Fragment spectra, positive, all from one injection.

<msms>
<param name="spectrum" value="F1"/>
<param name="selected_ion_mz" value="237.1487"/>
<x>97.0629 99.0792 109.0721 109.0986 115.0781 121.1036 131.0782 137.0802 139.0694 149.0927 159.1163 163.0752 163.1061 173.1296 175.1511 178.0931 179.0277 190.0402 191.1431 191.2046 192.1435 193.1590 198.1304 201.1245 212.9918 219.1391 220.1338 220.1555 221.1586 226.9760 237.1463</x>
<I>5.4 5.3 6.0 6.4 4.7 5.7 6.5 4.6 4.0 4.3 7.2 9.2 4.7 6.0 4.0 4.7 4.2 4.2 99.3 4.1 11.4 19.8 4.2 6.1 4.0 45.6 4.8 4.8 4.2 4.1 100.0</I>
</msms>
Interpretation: C14H21O3+; most likely C14H20O3 as [M+H]+. No structure assigned. Retention 4.5 min.
Assigned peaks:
99.0792 = C6H11O+
159.1163 = C12H15+
163.0752 = C10H11O2+
191.1431 = C13H19O+
193.1590 = C13H21O+
219.1391 = C14H19O2+
237.1463 = precursor

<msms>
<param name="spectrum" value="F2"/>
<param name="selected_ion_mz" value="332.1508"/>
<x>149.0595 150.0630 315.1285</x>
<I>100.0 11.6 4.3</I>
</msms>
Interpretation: Best ion formula, uncertain: C18H22NO5+. Retention 4.5 min.
Assigned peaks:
149.0595 = C9H9O2+
Possible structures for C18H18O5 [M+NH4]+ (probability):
Diethylene glycol dibenzoate, O=C(OCCOCCOC(=O)c1ccccc1)c1ccccc1 (18%)
none of these (82%)

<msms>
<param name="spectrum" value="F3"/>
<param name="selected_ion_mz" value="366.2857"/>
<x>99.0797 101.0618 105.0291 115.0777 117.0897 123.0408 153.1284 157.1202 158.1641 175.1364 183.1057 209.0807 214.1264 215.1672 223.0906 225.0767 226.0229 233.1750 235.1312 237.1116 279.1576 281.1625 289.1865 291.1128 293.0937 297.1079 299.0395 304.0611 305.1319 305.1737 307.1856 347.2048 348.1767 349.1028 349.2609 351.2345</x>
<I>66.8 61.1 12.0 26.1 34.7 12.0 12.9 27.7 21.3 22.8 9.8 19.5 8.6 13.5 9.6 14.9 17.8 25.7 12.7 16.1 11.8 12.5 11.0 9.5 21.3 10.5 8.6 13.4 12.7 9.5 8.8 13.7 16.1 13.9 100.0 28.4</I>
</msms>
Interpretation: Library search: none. Formula: undetermined. Mass differences fit NH3 to 349.2609. Small ions: 158.1641 C8H20N3+, 153.1284 C10H17O+. Retention 4.5 min.

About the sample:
Mass spectrometer: maXis
Study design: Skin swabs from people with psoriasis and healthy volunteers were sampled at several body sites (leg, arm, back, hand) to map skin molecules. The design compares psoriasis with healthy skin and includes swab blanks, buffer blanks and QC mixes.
Run type: blank
Title: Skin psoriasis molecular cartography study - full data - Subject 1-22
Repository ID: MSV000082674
